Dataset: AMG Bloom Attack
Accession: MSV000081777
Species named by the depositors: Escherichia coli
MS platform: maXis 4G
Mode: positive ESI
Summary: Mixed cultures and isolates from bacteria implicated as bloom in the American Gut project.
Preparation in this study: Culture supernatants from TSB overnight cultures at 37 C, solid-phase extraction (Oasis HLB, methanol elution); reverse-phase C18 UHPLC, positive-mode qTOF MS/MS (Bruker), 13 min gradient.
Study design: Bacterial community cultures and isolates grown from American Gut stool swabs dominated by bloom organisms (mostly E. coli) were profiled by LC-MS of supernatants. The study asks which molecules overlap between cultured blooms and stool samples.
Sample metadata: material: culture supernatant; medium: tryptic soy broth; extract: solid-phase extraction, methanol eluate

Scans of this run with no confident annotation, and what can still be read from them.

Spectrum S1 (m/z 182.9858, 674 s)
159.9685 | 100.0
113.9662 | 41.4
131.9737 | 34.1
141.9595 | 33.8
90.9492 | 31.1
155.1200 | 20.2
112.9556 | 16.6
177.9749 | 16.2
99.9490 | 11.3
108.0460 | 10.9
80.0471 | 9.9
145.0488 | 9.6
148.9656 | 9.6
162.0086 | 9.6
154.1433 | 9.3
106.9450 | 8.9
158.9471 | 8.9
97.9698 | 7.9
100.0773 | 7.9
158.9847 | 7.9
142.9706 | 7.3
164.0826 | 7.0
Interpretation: Best ion formula, uncertain: C9H4NaOS+. This scan alone may not settle the call. Some main peaks are unassigned, so the spectrum may be mixed.

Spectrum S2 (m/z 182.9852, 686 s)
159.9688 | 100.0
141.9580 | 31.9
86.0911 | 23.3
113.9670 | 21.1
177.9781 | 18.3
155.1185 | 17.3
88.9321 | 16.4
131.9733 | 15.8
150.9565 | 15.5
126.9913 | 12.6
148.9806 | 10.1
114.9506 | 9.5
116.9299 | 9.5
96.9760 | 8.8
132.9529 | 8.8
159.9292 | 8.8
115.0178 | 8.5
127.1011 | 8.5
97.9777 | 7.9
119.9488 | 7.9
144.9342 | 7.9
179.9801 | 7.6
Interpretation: Reads as inorganic or metal-containing ion. This scan alone may not settle the call. Confidence 0.78.

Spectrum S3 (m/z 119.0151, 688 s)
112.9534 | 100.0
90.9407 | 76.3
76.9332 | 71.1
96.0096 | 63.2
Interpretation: Reads as inorganic or metal-containing ion. This scan alone may not settle the call. Confidence 0.76.

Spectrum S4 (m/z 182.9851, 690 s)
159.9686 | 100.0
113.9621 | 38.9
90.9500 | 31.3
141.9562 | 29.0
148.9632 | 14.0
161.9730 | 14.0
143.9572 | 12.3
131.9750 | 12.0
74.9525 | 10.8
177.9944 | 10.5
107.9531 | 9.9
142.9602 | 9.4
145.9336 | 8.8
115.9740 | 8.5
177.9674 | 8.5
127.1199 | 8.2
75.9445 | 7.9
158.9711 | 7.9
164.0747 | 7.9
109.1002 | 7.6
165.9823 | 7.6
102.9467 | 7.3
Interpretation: Reads as inorganic or metal-containing ion. This scan alone may not settle the call. Confidence 0.78.

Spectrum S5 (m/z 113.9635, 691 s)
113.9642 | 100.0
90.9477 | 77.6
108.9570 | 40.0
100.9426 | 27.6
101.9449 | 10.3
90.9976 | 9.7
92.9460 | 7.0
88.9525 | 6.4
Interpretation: Reads as inorganic or metal-containing ion. Confidence 0.80.

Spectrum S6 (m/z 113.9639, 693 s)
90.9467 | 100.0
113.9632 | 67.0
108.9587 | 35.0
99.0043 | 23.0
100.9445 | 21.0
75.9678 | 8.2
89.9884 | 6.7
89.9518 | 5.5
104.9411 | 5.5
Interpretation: Reads as inorganic or metal-containing ion. Confidence 0.80.

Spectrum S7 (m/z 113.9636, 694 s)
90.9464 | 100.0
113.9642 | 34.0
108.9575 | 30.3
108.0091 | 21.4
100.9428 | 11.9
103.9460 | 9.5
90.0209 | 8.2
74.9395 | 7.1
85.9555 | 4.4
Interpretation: Reads as inorganic or metal-containing ion. Confidence 0.80.

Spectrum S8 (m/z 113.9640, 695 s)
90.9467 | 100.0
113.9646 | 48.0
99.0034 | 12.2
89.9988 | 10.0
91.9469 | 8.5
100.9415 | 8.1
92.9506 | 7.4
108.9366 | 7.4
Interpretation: Reads as inorganic or metal-containing ion. Confidence 0.80.

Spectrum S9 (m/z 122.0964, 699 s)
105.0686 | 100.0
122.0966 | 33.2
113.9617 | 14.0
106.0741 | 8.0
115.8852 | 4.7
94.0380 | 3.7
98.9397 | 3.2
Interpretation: Ion formula C8H12N+; adduct and structure open. This scan alone may not settle the call. Confidence 0.97.
Annotated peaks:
  m/z 122.0966 C8H12N+ precursor
  m/z 105.0686 C8H9+

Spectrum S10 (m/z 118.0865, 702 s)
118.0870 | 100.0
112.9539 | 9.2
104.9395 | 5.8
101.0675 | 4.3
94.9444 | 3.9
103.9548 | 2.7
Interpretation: Best ion formula, uncertain: C5H12NO2+.

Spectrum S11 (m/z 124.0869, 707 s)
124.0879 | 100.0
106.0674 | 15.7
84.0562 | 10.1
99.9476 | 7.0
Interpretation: Best ion formula, uncertain: C6H10N3+.

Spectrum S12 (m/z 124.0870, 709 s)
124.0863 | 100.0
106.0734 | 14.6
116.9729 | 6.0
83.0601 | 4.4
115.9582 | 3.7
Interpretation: Best ion formula, uncertain: C6H10N3+.

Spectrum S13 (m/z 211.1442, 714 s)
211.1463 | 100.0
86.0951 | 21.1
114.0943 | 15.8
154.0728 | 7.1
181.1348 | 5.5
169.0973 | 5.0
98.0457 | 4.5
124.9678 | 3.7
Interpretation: Losses from the precursor: C3H6 to 169.0973. Fragments with one fitting formula: 86.0951 C5H12N+. Possible markers: 86.0951 (leucine or isoleucine immonium). No formula scored well. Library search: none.

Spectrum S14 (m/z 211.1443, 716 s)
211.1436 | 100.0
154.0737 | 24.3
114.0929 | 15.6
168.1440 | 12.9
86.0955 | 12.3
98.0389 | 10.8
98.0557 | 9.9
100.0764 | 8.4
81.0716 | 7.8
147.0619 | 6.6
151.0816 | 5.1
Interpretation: Tentatively Cyclo(proline-leucine), CC(C)CC1NC(=O)C2CCCN2C1=O or a related isomer (C11H18N2O2, [M+H]+).

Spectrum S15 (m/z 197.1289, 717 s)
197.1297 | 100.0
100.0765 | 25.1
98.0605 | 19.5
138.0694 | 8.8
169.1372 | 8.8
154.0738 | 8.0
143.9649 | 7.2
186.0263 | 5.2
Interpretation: C10H17N2O2+; most likely C10H16N2O2 as [M+H]+. No structure assigned. Confidence 0.73.
Annotated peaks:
  m/z 197.1297 C10H17N2O2+ precursor
  m/z 100.0765 C5H10NO+
  m/z 98.0605 C5H8NO+
Possible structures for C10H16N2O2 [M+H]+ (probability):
  CC1(C)CN(N2CC(C)(C)C2=O)C1=O, p=0.14
  something else, p=0.86

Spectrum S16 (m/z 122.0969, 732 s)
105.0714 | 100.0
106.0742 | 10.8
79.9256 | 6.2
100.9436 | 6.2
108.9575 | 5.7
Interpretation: Best ion formula, uncertain: C8H12N+.

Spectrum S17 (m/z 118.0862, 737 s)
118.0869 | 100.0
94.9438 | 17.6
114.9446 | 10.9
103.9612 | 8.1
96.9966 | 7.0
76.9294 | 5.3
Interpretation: Best ion formula, uncertain: C5H12NO2+.

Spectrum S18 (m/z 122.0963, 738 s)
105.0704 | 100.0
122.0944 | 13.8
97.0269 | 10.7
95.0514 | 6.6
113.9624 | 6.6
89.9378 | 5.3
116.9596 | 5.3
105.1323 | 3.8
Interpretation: Ion formula C8H12N+; adduct and structure open. This scan alone may not settle the call. Confidence 0.98.
Annotated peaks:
  m/z 105.0704 C8H9+

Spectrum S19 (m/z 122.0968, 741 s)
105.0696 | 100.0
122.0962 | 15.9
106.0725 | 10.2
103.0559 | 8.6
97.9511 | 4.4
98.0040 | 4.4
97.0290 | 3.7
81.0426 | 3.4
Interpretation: Ion formula C8H12N+; adduct and structure open. Likely class: Benzene and substituted derivatives. This scan alone may not settle the call. Confidence 0.97.
Annotated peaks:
  m/z 122.0962 C8H12N+ precursor
  m/z 105.0696 C8H9+

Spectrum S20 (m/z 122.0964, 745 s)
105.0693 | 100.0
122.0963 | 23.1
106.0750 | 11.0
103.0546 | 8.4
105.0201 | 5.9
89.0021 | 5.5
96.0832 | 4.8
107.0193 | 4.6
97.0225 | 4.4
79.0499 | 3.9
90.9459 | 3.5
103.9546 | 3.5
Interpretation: Ion formula C8H12N+; adduct and structure open. Likely class: Benzene and substituted derivatives. This scan alone may not settle the call. Confidence 0.98.
Annotated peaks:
  m/z 122.0963 C8H12N+ precursor
  m/z 105.0693 C8H9+

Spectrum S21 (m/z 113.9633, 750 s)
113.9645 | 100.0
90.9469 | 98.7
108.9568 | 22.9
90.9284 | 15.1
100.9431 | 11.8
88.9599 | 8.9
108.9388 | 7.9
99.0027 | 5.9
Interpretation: Reads as inorganic or metal-containing ion. Confidence 0.80.

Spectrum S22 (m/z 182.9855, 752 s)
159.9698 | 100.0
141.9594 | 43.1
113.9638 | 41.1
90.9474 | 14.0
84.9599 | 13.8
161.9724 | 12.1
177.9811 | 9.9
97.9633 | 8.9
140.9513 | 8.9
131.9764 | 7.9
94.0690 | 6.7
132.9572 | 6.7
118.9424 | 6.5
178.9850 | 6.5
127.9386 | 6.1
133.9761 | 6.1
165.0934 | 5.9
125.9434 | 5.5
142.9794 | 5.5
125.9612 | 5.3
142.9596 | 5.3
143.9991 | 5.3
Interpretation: Reads as inorganic or metal-containing ion. Confidence 0.80.
